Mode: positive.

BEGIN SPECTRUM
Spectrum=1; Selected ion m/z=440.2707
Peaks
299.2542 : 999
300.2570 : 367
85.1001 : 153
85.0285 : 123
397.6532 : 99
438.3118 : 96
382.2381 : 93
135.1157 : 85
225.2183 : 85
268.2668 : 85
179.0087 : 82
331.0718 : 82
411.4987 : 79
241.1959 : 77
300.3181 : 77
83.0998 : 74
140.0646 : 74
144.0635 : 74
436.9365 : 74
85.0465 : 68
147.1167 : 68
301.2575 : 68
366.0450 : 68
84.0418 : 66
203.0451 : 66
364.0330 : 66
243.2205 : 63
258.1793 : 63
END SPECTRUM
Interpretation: Low-mass fragments fit 147.1167 C11H15+, 85.1001 C6H13+, 85.0285 C4H5O2+. Formula: undetermined. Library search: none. It comes off at 5.4 min.

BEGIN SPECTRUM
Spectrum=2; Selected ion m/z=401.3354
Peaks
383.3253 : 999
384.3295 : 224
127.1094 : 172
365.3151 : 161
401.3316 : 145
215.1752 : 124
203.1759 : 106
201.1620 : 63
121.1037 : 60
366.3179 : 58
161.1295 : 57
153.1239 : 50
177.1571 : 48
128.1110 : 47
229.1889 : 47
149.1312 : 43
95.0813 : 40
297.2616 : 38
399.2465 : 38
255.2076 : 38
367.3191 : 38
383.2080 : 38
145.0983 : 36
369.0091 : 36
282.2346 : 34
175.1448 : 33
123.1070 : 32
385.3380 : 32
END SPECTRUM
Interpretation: Tentative composition C22H45N2O4+. This scan alone may not settle the call. Confidence 0.78. It comes off at 5.3 min.
Annotated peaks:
- m/z 161.1295 C7H17N2O2+
- m/z 203.1759 C10H23N2O2+
- m/z 215.1752 C11H23N2O2+
- m/z 365.3151 C22H41N2O2+
- m/z 383.3253 C22H43N2O3+

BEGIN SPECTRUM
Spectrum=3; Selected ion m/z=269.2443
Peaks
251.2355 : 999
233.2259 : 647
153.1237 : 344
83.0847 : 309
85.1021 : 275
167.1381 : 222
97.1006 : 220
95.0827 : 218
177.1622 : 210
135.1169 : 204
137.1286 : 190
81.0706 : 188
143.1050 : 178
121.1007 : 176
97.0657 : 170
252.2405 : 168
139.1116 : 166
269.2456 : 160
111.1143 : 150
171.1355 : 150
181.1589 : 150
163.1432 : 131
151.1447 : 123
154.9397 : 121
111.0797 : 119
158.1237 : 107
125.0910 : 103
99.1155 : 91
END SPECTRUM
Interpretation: Formula: undetermined. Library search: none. It comes off at 6.0 min.

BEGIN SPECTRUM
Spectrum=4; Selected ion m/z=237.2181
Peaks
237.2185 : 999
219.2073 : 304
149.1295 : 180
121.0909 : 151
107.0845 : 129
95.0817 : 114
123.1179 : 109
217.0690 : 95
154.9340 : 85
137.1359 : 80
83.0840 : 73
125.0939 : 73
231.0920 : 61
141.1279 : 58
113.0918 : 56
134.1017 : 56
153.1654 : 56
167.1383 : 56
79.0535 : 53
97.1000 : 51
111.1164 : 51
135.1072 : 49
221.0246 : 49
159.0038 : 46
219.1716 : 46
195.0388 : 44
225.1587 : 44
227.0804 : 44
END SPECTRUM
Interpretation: Neutral losses: H2O to 219.2073. Formula: undetermined. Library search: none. It comes off at 5.7 min.

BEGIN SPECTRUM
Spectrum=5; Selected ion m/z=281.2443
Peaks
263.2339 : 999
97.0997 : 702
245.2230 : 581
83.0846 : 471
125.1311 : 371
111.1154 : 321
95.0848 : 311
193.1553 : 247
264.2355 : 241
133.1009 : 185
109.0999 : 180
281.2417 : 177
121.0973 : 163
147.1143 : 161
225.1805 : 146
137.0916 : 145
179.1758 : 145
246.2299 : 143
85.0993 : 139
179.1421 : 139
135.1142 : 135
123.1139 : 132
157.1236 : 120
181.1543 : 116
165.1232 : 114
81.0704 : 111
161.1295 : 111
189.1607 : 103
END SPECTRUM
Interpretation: Neutral losses: H2O to 263.2339, 2 H2O to 245.2230, C4H8 to 225.1805. Low-mass fragments fit 81.0704 C6H9+. Formula: undetermined. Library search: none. It comes off at 6.0 min.

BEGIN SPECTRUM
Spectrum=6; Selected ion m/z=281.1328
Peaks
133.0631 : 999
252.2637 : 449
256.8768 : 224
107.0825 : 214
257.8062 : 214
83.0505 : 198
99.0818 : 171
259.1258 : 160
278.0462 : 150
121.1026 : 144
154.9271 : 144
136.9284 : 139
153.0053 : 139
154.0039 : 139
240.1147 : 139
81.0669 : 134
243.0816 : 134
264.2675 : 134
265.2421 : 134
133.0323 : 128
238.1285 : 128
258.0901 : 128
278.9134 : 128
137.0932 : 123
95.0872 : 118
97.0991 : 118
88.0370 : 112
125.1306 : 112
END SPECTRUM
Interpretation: Low-mass fragments fit 99.0818 C6H11O+, 83.0505 C5H7O+. Formula: undetermined. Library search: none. It comes off at 5.6 min.

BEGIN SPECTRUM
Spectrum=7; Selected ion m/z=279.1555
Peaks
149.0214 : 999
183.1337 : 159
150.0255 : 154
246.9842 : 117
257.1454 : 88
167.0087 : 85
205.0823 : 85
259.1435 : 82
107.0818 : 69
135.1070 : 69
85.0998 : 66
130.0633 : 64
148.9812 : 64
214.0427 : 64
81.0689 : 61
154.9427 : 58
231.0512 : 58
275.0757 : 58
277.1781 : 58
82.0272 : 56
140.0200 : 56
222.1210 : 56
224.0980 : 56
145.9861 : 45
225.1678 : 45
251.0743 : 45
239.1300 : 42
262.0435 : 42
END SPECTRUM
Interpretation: Tentative composition C14H24NaO4+. This scan alone may not settle the call. Confidence 0.67. It comes off at 6.1 min.
Annotated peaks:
- m/z 81.0689 C6H9+
- m/z 149.0214 C6H6NaO3+
- m/z 205.0823 C10H14NaO3+

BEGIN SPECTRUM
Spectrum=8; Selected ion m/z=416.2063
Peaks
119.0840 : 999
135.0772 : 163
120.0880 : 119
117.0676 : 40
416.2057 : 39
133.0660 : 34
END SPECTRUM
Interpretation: Tentative composition C23H30NO6+. This scan alone may not settle the call. Much of the strong signal is not assigned to this ion. It comes off at 5.0 min.

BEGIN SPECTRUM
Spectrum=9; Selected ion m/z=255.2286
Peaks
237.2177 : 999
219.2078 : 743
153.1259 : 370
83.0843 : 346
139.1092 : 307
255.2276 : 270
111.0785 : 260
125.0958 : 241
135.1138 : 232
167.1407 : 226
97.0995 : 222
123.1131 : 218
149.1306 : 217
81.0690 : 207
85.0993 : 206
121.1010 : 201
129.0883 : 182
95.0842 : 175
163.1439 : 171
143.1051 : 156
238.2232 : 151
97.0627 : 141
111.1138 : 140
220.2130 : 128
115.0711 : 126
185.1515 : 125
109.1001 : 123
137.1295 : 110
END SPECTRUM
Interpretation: Neutral losses: H2O to 237.2177, 2 H2O to 219.2078. Formula: undetermined. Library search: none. It comes off at 5.7 min.

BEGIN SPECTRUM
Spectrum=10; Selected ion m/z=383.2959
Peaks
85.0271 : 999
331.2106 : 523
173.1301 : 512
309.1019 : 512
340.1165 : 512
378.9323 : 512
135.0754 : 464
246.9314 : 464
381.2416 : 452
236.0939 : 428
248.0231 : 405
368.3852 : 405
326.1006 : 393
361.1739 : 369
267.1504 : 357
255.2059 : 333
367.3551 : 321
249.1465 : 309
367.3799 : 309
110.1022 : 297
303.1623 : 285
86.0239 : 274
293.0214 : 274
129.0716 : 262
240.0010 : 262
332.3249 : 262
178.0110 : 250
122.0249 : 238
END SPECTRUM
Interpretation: Low-mass fragments fit 86.0239 C3H4NO2+. Formula: undetermined. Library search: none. It comes off at 5.0 min.

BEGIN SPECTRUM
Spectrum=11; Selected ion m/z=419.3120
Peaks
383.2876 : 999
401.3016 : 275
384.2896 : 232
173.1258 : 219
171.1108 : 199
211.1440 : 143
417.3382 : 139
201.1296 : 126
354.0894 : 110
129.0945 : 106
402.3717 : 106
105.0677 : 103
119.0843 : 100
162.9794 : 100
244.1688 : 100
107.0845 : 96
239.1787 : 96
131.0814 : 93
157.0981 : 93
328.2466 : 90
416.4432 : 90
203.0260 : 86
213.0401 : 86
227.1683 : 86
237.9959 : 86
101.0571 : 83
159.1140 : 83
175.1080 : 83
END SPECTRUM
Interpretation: Tentative composition C21H43N2O6+. This scan alone may not settle the call. Confidence 0.70. It comes off at 5.5 min.
Annotated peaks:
- m/z 107.0845 C8H11+
- m/z 131.0814 C5H11N2O2+
- m/z 157.0981 C7H13N2O2+
- m/z 159.1140 C7H15N2O2+
- m/z 175.1080 C7H15N2O3+
- m/z 211.1440 C11H19N2O2+
- m/z 328.2466 C18H34NO4+
- m/z 383.2876 C21H39N2O4+
- m/z 401.3016 C21H41N2O5+

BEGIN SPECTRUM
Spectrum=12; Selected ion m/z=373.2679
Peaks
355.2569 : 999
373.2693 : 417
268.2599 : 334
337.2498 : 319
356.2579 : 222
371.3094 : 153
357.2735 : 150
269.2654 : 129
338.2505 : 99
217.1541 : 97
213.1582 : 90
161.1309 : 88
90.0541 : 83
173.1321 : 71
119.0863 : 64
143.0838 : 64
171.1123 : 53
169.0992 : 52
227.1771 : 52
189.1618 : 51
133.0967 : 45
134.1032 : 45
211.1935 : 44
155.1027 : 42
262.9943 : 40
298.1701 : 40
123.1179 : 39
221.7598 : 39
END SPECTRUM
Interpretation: Neutral losses: H2O to 355.2569. Low-mass fragments fit 119.0863 C9H11+, 90.0541 C3H8NO2+. Formula: undetermined. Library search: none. It comes off at 5.3 min.

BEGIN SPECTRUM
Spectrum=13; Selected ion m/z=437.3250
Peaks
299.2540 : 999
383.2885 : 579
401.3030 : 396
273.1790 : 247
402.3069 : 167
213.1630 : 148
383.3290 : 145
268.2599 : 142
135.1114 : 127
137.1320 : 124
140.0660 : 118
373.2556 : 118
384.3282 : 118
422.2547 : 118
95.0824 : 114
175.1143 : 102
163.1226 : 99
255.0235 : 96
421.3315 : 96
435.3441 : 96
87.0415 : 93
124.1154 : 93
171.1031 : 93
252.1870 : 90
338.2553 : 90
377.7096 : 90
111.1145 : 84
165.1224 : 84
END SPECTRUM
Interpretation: Neutral losses: 2 H2O to 401.3030. Low-mass fragments fit 165.1224 C6H17N2O3+. Formula: undetermined. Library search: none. It comes off at 5.5 min.

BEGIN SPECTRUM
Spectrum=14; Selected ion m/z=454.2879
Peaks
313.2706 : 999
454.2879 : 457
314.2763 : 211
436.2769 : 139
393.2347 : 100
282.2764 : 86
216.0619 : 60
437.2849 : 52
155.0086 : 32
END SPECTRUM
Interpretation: Neutral losses: H2O to 436.2769, C2H8NO4P to 313.2706. Formula: undetermined. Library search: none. It comes off at 5.9 min.

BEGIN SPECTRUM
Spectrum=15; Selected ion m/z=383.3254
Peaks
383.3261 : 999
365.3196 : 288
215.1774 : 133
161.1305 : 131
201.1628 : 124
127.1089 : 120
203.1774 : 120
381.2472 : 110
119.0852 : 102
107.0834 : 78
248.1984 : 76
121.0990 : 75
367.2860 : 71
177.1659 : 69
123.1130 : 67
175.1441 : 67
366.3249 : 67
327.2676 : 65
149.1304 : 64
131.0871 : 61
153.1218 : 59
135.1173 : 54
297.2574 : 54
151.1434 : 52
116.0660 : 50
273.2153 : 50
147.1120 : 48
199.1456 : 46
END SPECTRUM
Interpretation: Low-mass fragments fit 147.1120 C6H15N2O2+, 135.1173 C10H15+, 119.0852 C9H11+. Formula: undetermined. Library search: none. It comes off at 5.3 min.

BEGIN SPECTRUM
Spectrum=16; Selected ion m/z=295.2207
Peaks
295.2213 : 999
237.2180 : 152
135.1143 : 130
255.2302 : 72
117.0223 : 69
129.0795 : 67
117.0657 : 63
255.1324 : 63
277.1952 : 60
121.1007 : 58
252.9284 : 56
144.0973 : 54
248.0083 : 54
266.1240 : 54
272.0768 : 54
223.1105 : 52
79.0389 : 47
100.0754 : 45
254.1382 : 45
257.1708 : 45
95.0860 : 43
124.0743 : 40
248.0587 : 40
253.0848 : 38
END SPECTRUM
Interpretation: Low-mass fragments fit 95.0860 C7H11+, 79.0389 C2H7O3+. Formula: undetermined. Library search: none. It comes off at 5.7 min.

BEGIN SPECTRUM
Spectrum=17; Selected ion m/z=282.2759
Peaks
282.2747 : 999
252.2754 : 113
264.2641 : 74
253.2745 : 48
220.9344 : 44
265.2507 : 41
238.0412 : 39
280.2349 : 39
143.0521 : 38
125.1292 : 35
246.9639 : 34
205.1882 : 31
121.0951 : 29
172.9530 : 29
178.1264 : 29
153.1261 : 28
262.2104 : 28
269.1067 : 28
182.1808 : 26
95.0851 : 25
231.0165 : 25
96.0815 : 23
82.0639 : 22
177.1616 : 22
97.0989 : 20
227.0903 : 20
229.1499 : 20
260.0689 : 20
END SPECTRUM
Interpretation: Neutral losses: NH3 to 265.2507, H2O to 264.2641. Formula: undetermined. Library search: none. It comes off at 5.4 min.

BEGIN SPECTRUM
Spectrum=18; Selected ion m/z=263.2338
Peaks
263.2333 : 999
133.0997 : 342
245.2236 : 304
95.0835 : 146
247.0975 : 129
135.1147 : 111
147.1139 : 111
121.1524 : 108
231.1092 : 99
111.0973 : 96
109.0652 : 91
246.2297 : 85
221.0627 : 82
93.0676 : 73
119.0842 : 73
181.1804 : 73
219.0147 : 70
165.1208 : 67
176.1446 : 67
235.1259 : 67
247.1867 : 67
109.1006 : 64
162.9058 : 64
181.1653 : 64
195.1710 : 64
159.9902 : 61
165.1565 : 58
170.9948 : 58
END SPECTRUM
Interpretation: Composition C16H32NaO+; not identified further. This scan alone may not settle the call. It comes off at 6.0 min.

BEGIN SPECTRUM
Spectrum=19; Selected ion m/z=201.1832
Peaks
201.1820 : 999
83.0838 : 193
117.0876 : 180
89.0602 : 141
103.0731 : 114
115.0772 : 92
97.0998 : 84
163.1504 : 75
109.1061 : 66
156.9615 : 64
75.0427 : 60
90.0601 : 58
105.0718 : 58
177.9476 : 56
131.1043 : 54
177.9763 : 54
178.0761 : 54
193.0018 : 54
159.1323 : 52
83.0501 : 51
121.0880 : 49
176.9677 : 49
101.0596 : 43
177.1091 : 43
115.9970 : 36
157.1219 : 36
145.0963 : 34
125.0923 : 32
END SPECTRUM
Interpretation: Formula: undetermined. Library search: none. It comes off at 6.1 min.

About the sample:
Species: Homo sapiens
Mass spectrometer: impact
Study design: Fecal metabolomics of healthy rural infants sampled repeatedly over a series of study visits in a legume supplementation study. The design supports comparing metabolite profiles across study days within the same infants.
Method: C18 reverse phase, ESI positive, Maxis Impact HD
Extract: ethanol-water (9:1)
Clinical group: healthy
Time: day 6
Material: feces
Dataset: Malawi Legume Study
